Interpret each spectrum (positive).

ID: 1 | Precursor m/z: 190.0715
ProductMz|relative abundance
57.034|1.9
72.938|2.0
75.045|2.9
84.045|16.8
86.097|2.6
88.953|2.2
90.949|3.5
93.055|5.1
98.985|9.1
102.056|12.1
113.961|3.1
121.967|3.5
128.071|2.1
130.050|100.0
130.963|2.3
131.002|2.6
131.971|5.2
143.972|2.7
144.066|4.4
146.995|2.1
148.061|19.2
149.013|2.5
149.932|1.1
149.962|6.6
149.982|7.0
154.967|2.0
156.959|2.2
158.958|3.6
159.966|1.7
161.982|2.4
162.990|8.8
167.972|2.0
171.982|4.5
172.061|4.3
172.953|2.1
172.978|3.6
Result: Likely N-acetyl-dl-glutamic acid, CC(=O)NC(CCC(=O)O)C(=O)O (C7H11NO5, [M+H]+). Class: Carboxylic acids and derivatives. (p = 0.87). RT 4.1 min.
Peak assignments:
  172.061 C7H10NO4+ (loss of H2O)
  148.061 C5H10NO4+ (loss of C2H2O)
  144.066 C6H10NO3+ (loss of CH2O2)
  130.050 C5H8NO3+ (piece *CC(NC(C)=O)C(=O)O)
  102.056 C4H8NO2+ (loss of C3H4O3)
  93.055 C3H9O3+ (loss of C4H3NO2)
  84.045 C4H6NO+
Ranked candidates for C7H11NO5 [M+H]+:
  N-acetyl-dl-glutamic acid, CC(=O)NC(CCC(=O)O)C(=O)O: 0.87
  other: 0.13

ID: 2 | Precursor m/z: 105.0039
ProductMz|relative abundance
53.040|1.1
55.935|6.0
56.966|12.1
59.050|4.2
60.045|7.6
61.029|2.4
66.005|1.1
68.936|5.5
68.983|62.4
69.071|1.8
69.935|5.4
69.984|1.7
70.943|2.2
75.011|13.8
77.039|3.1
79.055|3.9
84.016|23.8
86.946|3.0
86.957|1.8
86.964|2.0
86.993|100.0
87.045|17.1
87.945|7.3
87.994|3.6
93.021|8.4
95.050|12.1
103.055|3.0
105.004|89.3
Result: Mass differences fit H2O to 86.993, 2 H2O to 68.983. No confident formula. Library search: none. RT 4.1 min.

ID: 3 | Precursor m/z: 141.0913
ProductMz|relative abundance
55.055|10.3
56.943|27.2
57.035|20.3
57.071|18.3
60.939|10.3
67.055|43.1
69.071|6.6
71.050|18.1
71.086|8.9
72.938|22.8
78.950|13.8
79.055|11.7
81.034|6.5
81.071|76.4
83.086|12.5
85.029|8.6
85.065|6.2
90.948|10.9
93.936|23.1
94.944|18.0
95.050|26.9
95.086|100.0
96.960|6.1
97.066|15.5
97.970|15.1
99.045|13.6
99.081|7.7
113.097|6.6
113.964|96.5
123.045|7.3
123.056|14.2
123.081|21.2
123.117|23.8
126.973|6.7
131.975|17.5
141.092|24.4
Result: C8H13O2+; most likely C8H12O2 as [M+H]+. No structure assigned. (p = 0.87). RT 4.1 min.
Peak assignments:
  141.092 precursor
  123.081 C8H11O+ (loss of H2O)
  113.097 C7H13O+ (loss of CO)
  99.081 C6H11O+ (loss of C2H2O)
  99.045 C5H7O2+ (loss of C3H6)
  97.066 C6H9O+ (loss of C2H4O)
  95.086 C7H11+ (loss of CH2O2)
  95.050 C6H7O+ (loss of C2H6O)
  85.065 C5H9O+ (loss of C3H4O)
  85.029 C4H5O2+ (loss of C4H8)
  83.086 C6H11+ (loss of C2H2O2)
  81.071 C6H9+ (loss of C2H4O2)
  81.034 C5H5O+ (loss of C3H8O)
  79.055 C6H7+ (loss of C2H6O2)
  71.086 C5H11+ (loss of C3H2O2)
  71.050 C4H7O+ (loss of C4H6O)
  69.071 C5H9+ (loss of C3H4O2)
  67.055 C5H7+ (loss of C3H6O2)
  57.071 C4H9+ (loss of C4H4O2)
  57.035 C3H5O+ (loss of C5H8O)
  55.055 C4H7+ (loss of C4H6O2)

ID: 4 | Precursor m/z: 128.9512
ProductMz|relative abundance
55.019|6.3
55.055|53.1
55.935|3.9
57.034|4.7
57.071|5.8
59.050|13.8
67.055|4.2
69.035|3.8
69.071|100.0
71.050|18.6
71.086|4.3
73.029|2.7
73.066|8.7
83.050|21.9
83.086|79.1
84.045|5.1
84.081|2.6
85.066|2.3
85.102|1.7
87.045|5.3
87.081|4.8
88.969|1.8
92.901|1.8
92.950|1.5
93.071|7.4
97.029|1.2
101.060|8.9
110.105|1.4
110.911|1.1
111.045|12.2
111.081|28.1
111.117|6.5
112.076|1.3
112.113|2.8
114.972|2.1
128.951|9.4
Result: Tentative composition C2H3Cl2O2+. This spectrum alone may not be enough to confirm it. Some main peaks are unassigned, so the spectrum may be mixed. RT 4.2 min.

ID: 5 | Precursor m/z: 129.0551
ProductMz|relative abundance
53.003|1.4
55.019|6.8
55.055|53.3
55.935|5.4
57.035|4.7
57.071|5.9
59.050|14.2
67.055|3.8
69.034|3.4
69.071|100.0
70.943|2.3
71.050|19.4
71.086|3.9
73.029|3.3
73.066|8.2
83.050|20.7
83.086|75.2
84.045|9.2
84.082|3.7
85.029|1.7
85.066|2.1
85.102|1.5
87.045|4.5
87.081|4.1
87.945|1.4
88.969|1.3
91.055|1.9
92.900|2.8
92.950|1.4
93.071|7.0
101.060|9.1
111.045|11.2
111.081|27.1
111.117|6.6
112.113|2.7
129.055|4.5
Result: C6H9O3+; most likely C6H8O3 as [M+H]+. No structure assigned. (p = 0.82). RT 4.2 min.
Peak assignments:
  129.055 precursor
  111.045 C6H7O2+ (loss of H2O)
  101.060 C5H9O2+ (loss of CO)
  87.045 C4H7O2+ (loss of C2H2O)
  83.050 C5H7O+ (loss of CH2O2)
  73.066 C4H9O+ (loss of C2O2)
  71.050 C4H7O+ (loss of C2H2O2)
  59.050 C3H7O+ (loss of C3H2O2)
  57.071 C4H9+ (loss of C2O3)
  57.035 C3H5O+ (loss of C3H4O2)
  55.055 C4H7+ (loss of C2H2O3)
  55.019 C3H3O+ (loss of C3H6O2)

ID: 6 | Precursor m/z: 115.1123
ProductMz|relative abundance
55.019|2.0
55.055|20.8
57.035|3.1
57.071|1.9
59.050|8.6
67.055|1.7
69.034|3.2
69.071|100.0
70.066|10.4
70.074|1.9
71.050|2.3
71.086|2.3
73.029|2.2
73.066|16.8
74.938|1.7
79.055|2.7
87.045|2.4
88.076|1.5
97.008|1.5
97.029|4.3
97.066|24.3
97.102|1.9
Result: Mass differences fit C3H6 to 73.066, C2H6O to 69.071. By mass alone: 73.066 C4H9O+, 70.066 C4H8N+, 69.071 C5H9+, 59.050 C3H7O+, 55.055 C4H7+. No confident formula. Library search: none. RT 4.2 min.

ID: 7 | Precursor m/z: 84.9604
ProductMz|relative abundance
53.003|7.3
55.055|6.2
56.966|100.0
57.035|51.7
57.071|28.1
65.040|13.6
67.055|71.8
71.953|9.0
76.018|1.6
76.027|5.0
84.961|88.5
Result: Mass differences fit CO to 56.966. No confident formula. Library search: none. RT 4.2 min.

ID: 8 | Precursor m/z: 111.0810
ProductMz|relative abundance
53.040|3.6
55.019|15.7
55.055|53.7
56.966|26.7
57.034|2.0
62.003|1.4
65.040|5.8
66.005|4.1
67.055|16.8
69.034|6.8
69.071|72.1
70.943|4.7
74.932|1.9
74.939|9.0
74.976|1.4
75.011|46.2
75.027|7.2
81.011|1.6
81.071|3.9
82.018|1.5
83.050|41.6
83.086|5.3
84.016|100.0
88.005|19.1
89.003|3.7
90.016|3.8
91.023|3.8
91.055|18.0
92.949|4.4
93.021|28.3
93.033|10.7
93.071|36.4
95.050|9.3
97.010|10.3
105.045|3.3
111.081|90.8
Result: C7H11O+; most likely C7H10O as [M+H]+. No structure assigned. RT 4.2 min.

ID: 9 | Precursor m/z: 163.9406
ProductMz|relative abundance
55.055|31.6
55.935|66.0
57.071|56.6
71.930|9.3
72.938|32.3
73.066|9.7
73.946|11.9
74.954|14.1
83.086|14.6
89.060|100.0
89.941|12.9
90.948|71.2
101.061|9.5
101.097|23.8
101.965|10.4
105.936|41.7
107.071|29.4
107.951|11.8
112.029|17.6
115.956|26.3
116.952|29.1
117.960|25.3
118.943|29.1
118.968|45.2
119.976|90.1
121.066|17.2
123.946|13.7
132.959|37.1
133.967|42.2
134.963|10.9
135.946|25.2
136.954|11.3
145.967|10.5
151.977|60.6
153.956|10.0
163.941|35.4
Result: Likely inorganic or metal-containing ion. (p = 0.80). RT 4.2 min.

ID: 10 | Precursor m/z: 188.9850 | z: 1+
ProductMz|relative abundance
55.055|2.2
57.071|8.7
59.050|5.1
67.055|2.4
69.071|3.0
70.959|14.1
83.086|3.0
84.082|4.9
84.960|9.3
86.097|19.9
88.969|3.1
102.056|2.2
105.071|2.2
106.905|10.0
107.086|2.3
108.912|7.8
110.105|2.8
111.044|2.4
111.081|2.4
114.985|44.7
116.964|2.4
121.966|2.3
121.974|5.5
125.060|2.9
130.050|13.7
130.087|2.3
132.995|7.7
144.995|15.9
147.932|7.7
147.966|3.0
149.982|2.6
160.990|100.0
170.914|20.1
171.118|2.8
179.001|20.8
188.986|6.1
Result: Reads as iron adduct ion (FeC5H9O4+). (p = 0.92). RT 4.2 min.

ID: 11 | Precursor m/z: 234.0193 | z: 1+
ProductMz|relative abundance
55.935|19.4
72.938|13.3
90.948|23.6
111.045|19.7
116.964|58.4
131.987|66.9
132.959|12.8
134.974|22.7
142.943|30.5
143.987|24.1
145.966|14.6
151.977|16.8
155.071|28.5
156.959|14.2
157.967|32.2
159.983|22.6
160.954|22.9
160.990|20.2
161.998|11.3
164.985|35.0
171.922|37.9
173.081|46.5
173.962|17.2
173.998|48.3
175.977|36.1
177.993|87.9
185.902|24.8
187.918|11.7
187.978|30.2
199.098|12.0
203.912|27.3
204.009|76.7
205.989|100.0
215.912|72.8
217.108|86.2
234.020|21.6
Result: Likely inorganic or metal-containing ion. (p = 0.80). RT 4.2 min.

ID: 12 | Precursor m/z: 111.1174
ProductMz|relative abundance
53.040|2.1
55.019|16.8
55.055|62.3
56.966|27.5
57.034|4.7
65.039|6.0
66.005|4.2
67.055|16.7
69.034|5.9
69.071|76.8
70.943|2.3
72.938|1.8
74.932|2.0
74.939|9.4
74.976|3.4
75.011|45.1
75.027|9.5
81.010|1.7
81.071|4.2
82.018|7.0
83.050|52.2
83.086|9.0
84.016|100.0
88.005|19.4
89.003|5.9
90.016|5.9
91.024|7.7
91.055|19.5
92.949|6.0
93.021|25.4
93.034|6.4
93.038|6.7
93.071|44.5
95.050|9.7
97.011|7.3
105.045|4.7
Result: Tentative composition C8H15+. RT 4.2 min.

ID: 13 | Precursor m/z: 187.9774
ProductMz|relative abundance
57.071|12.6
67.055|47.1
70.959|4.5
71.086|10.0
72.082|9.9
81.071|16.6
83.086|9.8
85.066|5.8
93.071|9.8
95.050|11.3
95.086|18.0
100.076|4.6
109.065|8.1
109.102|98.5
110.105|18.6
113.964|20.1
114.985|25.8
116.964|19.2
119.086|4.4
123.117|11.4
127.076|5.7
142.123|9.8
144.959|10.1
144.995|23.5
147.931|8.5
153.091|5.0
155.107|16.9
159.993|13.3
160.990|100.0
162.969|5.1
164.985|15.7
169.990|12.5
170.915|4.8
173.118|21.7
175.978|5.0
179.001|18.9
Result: Reads as iron adduct ion (FeC5H8O4+). (p = 0.87). RT 4.3 min.

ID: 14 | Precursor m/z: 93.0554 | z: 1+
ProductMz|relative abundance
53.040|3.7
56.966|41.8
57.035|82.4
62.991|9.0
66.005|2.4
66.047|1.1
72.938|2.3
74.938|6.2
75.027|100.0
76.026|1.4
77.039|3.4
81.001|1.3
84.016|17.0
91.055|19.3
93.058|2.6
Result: Tentative composition C3H9O3+. This spectrum alone may not be enough to confirm it. RT 4.3 min.

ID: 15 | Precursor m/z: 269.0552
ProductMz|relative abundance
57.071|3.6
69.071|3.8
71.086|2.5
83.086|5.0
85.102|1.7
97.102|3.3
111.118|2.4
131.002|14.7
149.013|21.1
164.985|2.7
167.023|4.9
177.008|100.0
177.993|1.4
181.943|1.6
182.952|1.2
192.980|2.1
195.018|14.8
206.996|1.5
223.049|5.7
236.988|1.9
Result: Likely metal adduct ion. (p = 0.77). RT 4.3 min.

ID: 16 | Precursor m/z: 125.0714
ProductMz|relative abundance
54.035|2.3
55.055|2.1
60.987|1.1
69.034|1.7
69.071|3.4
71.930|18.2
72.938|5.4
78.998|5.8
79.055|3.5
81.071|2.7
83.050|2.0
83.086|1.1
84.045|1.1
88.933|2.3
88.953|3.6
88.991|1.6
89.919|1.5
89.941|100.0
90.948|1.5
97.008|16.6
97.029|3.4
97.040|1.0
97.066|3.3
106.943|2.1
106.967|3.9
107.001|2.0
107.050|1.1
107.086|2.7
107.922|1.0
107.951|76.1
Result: Tentative composition C6H9N2O+. This spectrum alone may not be enough to confirm it. Some main peaks are unassigned, so the spectrum may be mixed. RT 4.3 min.

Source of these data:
Source: Mus musculus
Acquired on: Q-Exactive
Study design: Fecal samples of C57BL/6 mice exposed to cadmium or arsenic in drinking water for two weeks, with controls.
Method: nanoLC Q-Exactive positive DDA
Medium: drinking water
Time: 2 weeks exposure
Material: feces
Strain: C57BL/6
Study: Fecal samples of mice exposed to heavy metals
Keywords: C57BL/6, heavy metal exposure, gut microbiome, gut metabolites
